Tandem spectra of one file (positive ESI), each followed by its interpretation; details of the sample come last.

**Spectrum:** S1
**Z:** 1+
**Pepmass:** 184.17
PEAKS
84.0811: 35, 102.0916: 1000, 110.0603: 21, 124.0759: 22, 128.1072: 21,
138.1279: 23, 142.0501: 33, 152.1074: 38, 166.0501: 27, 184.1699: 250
Low-mass fragments fit 102.0916 C5H12NO+. Retention time: 1.8 min.

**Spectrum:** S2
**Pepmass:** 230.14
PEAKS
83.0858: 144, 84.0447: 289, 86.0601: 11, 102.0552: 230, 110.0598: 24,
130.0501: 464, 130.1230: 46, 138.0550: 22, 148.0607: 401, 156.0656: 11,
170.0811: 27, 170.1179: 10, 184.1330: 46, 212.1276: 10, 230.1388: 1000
Low-mass fragments fit 170.0811 C8H12NO3+, 148.0607 C5H10NO4+, 130.1230 C7H16NO+, 130.0501 C5H8NO3+, 110.0598 C6H8NO+, 102.0552 C4H8NO2+, 84.0447 C4H6NO+, 83.0858 C6H11+. Often a marker: 84.0447 (glutamate or glutamine fragment); isomers are possible. Retention time: 1.8 min.

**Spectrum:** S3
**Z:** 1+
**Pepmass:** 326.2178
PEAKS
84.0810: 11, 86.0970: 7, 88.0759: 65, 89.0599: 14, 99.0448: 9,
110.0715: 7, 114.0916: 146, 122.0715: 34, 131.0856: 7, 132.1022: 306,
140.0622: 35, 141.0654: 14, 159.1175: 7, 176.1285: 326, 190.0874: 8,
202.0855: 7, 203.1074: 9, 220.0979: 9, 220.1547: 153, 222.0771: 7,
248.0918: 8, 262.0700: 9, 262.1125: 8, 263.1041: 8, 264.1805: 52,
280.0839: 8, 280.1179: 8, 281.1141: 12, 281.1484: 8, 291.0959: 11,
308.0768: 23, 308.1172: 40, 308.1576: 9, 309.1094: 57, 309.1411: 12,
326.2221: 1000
Low-mass fragments fit 132.1022 C6H14NO2+, 122.0715 C6H8N3+, 114.0916 C6H12NO+, 88.0759 C4H10NO+. Retention time: 1.8 min.

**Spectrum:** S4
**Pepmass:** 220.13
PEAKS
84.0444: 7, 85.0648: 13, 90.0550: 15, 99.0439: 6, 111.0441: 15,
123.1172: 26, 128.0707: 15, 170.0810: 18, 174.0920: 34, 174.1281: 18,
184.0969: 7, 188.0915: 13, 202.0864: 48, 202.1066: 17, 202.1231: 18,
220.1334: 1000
Low-mass fragments fit 128.0707 C6H10NO2+, 123.1172 C9H15+, 111.0441 C6H7O2+, 99.0439 C5H7O2+, 90.0550 C3H8NO2+, 85.0648 C5H9O+, 84.0444 C4H6NO+. Retention time: 1.9 min.

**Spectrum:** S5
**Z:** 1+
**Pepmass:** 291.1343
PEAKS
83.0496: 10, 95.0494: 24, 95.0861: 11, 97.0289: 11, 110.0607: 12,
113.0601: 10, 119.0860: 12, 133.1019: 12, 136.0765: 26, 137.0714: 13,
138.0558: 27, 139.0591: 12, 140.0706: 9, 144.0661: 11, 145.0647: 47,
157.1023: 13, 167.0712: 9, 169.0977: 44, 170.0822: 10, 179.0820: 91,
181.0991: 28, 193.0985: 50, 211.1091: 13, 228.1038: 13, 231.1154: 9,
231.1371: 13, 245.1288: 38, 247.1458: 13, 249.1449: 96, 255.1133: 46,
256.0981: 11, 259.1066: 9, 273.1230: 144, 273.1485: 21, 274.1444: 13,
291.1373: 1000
Low-mass fragments fit 169.0977 C8H13N2O2+, 144.0661 C6H10NO3+, 140.0706 C7H10NO2+, 137.0714 C7H9N2O+, 133.1019 C10H13+, 119.0860 C9H11+, 113.0601 C6H9O2+, 110.0607 C6H8NO+, 97.0289 C5H5O2+, 95.0861 C7H11+, 95.0494 C6H7O+, 83.0496 C5H7O+. Retention time: 1.9 min.

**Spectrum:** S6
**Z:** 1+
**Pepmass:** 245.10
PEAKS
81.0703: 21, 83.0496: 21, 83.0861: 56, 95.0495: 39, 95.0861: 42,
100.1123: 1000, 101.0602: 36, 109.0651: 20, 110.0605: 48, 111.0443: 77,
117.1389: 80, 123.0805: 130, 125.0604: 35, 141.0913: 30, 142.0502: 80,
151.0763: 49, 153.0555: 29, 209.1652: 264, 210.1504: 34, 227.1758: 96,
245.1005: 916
Low-mass fragments fit 83.0861 C6H11+. Retention time: 1.9 min.

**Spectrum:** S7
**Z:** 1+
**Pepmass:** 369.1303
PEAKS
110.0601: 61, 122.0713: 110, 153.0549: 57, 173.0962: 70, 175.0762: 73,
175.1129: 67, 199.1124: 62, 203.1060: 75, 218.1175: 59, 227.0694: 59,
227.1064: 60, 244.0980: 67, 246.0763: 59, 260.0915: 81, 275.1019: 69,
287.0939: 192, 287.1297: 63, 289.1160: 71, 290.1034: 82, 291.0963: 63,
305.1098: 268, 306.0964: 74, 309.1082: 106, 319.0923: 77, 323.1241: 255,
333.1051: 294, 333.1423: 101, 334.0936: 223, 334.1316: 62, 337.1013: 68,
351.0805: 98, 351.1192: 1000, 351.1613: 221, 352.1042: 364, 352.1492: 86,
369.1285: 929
Low-mass fragments fit 153.0549 C8H9O3+, 122.0713 C6H8N3+, 110.0601 C6H8NO+. Retention time: 1.9 min.

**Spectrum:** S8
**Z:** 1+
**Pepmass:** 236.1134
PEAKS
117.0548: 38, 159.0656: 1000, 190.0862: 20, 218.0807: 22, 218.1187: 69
Low-mass fragments fit 159.0656 C7H11O4+. Retention time: 1.9 min.

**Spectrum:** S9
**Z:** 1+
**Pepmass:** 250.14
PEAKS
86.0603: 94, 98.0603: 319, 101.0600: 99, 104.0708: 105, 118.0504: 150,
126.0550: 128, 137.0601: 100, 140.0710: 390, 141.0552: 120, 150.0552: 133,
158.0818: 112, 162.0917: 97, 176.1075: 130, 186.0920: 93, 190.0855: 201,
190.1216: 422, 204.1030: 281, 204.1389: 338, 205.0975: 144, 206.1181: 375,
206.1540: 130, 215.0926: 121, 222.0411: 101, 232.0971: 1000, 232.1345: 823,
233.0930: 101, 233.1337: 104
Low-mass fragments fit 158.0818 C7H12NO3+, 141.0552 C7H9O3+, 140.0710 C7H10NO2+, 126.0550 C6H8NO2+, 118.0504 C4H8NO3+, 104.0708 C4H10NO2+, 101.0600 C5H9O2+, 98.0603 C5H8NO+, 86.0603 C4H8NO+. Retention time: 1.9 min.

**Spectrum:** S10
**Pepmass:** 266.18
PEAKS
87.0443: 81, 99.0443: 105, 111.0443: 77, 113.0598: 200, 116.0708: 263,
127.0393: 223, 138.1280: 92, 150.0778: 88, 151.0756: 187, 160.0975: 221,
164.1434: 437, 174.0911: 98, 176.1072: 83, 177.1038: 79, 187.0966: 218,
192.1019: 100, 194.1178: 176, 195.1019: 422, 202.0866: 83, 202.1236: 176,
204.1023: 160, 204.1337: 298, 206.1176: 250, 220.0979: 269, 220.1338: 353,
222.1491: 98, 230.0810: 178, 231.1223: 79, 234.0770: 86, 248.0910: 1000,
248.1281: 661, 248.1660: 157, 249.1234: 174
No confident match or formula. Retention time: 1.9 min.

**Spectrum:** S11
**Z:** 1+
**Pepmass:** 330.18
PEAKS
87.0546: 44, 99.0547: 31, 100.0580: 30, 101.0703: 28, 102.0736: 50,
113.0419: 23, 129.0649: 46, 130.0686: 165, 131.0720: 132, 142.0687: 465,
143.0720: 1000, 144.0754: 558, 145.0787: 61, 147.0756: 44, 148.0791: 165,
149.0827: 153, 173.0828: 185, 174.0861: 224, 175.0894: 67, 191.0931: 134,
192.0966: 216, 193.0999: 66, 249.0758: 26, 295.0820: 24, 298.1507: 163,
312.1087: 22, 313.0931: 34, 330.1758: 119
Low-mass fragments fit 149.0827 C7H9N4+. Retention time: 1.9 min.

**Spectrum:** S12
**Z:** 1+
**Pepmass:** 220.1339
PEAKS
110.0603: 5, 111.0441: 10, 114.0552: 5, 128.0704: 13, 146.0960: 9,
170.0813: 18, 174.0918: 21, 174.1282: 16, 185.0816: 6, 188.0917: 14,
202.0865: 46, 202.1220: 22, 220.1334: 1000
Low-mass fragments fit 174.1282 C12H16N+, 128.0704 C6H10NO2+, 114.0552 C5H8NO2+, 111.0441 C6H7O2+, 110.0603 C6H8NO+. Retention time: 2.0 min.

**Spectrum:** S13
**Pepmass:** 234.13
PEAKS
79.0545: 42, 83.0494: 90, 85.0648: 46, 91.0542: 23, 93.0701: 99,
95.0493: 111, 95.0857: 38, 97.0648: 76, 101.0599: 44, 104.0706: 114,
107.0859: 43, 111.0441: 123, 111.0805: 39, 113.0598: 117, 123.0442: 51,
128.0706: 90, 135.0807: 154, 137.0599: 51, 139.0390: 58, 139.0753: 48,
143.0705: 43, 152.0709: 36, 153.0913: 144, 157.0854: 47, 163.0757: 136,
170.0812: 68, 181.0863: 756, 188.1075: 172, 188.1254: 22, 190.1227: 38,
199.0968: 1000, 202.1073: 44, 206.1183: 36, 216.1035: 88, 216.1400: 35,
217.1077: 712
Low-mass fragments fit 93.0701 C7H9+. Retention time: 2.0 min.

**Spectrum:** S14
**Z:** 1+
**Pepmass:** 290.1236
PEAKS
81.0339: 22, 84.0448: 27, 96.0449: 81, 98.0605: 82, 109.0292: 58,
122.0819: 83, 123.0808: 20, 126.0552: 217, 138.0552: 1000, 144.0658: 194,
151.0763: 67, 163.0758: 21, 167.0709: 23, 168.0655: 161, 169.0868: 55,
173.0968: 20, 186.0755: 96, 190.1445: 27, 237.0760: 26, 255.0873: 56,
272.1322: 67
Low-mass fragments fit 168.0655 C8H10NO3+, 144.0658 C6H10NO3+, 138.0552 C7H8NO2+, 126.0552 C6H8NO2+, 98.0605 C5H8NO+, 96.0449 C5H6NO+. Retention time: 2.0 min.

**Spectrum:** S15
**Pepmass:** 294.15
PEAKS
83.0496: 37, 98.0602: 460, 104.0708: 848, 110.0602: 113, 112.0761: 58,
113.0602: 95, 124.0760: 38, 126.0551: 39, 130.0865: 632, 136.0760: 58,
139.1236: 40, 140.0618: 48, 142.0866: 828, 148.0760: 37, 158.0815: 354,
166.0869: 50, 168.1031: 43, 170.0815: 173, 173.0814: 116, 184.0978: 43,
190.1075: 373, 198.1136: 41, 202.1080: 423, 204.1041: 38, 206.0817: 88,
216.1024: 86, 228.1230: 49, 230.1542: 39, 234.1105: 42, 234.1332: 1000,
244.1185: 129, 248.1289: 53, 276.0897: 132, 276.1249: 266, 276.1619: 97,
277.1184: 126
Low-mass fragments fit 173.0814 C8H13O4+, 158.0815 C7H12NO3+, 142.0866 C7H12NO2+, 136.0760 C8H10NO+, 130.0865 C6H12NO2+, 113.0602 C6H9O2+, 112.0761 C6H10NO+, 110.0602 C6H8NO+, 104.0708 C4H10NO2+, 98.0602 C5H8NO+. Retention time: 2.0 min.

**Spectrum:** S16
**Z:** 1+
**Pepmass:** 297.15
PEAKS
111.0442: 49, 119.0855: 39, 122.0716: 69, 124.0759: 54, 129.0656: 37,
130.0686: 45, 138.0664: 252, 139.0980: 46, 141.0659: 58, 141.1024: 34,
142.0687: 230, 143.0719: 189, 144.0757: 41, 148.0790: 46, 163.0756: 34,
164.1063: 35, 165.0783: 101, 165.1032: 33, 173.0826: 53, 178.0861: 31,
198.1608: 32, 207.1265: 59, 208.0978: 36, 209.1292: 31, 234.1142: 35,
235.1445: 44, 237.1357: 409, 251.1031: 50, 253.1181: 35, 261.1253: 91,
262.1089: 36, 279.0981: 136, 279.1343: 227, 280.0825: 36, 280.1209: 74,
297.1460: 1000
Low-mass fragments fit 139.0980 C6H11N4+, 138.0664 C6H8N3O+, 122.0716 C6H8N3+, 119.0855 C9H11+, 111.0442 C6H7O2+. Retention time: 2.0 min.

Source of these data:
Source given for the study: environmental samples
Mass spectrometer: Q Exactive
Extract: solid-phase extraction (PPL)
Material: reef seawater dissolved organic matter (PPL extract)
Setting: coral reef, Moorea
Dataset: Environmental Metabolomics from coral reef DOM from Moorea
